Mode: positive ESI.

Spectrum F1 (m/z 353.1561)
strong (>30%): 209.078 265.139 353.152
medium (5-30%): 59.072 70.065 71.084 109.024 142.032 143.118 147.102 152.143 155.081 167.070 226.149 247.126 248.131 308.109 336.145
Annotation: Low-mass fragments fit 167.070 C9H11O3+, 152.143 C10H18N+, 143.118 C7H15N2O+, 70.065 C4H8N+.

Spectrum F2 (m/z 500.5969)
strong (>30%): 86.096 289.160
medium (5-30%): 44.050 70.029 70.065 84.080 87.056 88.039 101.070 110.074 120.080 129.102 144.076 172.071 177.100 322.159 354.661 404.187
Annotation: Low-mass fragments fit 172.071 C6H10N3O3+, 144.076 C5H10N3O2+, 129.102 C6H13N2O+, 120.080 C8H10N+, 88.039 C3H6NO2+, 87.056 C3H7N2O+, 86.096 C5H12N+, 84.080 C5H10N+, 70.065 C4H8N+, 70.029 C3H4NO+.

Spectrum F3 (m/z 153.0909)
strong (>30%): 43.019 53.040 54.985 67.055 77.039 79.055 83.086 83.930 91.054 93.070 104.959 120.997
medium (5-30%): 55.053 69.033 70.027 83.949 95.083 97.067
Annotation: The ion is C9H13O2+.

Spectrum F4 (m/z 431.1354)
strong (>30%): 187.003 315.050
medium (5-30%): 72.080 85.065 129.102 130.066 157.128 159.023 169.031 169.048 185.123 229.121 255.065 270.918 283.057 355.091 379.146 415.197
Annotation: Low-mass fragments fit 129.102 C6H13N2O+, 85.065 C5H9O+, 72.080 C4H10N+.

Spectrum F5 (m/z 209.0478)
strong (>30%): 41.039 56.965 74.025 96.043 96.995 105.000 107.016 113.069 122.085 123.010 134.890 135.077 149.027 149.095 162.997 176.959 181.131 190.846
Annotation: Precursor loses C2H4O2 to 149.027.

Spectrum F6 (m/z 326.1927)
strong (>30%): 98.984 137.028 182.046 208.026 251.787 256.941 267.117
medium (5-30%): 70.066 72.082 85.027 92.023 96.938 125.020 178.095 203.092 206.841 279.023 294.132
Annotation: No annotation.

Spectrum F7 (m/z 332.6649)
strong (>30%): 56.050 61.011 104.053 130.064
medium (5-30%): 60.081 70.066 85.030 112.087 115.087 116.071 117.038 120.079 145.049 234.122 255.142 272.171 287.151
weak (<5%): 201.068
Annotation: Low-mass fragments fit 130.064 C9H8N+, 116.071 C5H10NO2+, 115.087 C5H11N2O+, 60.081 C3H10N+, 56.050 C3H6N+.

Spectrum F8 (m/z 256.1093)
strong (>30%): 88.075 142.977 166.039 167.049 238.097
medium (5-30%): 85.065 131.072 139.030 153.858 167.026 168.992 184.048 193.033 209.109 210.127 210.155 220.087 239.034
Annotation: The ion is C13H19ClNO2+.

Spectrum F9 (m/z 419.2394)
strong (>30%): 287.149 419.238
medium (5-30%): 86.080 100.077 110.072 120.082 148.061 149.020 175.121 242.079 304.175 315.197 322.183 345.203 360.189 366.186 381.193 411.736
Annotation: Low-mass fragments fit 148.061 C6H6N5+.

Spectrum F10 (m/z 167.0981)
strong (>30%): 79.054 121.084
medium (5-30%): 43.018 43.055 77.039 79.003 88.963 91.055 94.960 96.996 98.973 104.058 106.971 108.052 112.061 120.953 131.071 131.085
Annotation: Unknown.

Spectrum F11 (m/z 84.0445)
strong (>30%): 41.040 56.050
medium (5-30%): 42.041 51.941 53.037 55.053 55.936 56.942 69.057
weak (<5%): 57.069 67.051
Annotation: Best ion formula, uncertain: C4H6NO+. The call may need more than this one scan.

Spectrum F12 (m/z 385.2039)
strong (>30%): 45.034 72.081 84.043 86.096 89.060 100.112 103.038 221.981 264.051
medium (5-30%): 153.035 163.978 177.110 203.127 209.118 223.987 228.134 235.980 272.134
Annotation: Low-mass fragments fit 103.038 C4H7O3+, 100.112 C6H14N+, 86.096 C5H12N+, 72.081 C4H10N+, 45.034 C2H5O+.

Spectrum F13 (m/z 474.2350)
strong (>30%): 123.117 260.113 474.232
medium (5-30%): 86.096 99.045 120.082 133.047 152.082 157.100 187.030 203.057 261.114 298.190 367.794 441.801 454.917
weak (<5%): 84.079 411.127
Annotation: Low-mass fragments fit 157.100 C12H13+, 152.082 C7H10N3O+, 86.096 C5H12N+.

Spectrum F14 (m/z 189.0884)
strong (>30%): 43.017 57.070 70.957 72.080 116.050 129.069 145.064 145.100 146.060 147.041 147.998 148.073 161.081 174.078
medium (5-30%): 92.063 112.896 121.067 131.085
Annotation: Precursor loses C3H6 to 147.041. Low-mass fragments fit 145.100 C11H13+, 131.085 C10H11+, 72.080 C4H10N+, 57.070 C4H9+, 43.017 C2H3O+.

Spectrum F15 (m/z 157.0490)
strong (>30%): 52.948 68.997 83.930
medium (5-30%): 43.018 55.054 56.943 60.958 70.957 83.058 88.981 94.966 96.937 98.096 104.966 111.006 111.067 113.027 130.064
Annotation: Low-mass fragments fit 55.054 C4H7+, 43.018 C2H3O+.

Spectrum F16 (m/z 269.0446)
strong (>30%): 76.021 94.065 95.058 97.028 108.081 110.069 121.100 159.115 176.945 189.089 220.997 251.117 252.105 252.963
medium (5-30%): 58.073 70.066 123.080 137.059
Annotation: Precursor loses SO3 to 189.089. Low-mass fragments fit 108.081 C7H10N+, 94.065 C6H8N+.

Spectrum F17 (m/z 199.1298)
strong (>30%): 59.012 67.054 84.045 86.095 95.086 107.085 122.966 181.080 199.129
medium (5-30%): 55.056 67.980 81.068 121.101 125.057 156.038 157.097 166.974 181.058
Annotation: Low-mass fragments fit 157.097 C7H13N2O2+.

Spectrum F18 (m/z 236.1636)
strong (>30%): 122.096 [C8H12N+ loss of C6H10O2] 236.164 [C14H22NO2+ (precursor)]
medium (5-30%): 41.040 70.064 [C4H8N+ loss of C10H14O2] 79.053 94.060 121.065 [C8H9O+ loss of C6H13NO] 134.103 146.096 [C10H12N+ loss of C4H10O2] 176.960 218.077
weak (<5%): 56.966 69.070 [C5H9+ loss of C9H13NO2] 73.064 176.119 190.085
Annotation: Best ion formula, uncertain: C14H22NO2+. Confidence 0.81.

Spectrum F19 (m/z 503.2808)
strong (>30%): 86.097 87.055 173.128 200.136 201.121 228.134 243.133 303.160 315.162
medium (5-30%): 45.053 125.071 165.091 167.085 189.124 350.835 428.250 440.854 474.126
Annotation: Low-mass fragments fit 173.128 C8H17N2O2+, 125.071 C6H9N2O+, 87.055 C3H7N2O+, 86.097 C5H12N+.

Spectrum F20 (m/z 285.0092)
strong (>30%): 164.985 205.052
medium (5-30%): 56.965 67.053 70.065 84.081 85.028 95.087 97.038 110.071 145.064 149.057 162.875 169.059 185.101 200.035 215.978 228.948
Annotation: Precursor loses SO3 to 205.052. Low-mass fragments fit 84.081 C5H10N+, 70.065 C4H8N+. Candidate ion formulas, none certain: C11H10ClN2O3S+, score 0.33.

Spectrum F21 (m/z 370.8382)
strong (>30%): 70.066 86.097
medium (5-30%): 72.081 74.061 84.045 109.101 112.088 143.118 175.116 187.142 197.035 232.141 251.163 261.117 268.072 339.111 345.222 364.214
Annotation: Low-mass fragments fit 143.118 C7H15N2O+, 109.101 C8H13+, 72.081 C4H10N+.

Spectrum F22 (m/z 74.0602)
strong (>30%): 42.011 46.065 [C2H8N+ loss of CO] 56.935 57.034 [C3H5O+ loss of NH3]
medium (5-30%): 42.033 44.049 [C2H6N+ loss of CH2O]
Annotation: Ion C3H8NO+, likely [M+H]+ of C3H7NO; structure open. Confidence 0.74.
Candidates for C3H7NO [M+H]+, with the chance of each: N-Methylacetamide, CNC(C)=O (0.30); Propanamide, CCC(N)=O (0.08); Acetone oxime, CC(C)=NO (0.07); something else (0.55)

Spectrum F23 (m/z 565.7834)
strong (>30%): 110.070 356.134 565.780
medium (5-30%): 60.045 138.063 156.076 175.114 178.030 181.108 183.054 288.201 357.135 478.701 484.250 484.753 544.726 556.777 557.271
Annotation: Low-mass fragments fit 156.076 C6H10N3O2+, 110.070 C5H8N3+.

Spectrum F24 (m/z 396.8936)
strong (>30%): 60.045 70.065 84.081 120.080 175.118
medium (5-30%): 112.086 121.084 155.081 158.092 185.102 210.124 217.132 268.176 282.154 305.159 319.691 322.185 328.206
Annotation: Low-mass fragments fit 158.092 C6H12N3O2+, 120.080 C8H10N+, 112.086 C5H10N3+, 84.081 C5H10N+, 70.065 C4H8N+.

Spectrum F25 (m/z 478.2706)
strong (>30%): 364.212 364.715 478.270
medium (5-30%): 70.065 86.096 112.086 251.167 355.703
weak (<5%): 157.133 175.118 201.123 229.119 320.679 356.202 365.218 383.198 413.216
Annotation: Low-mass fragments fit 86.096 C5H12N+, 70.065 C4H8N+.

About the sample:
Sample origin: Homo sapiens
Acquired on: 6545 Q-TOF LC/MS
Title: Metabolomics Workbench ST001753 - GNPS Modifying Chromatography Conditions for Improved Unknown Feature Identification in Untargeted Metabolomics
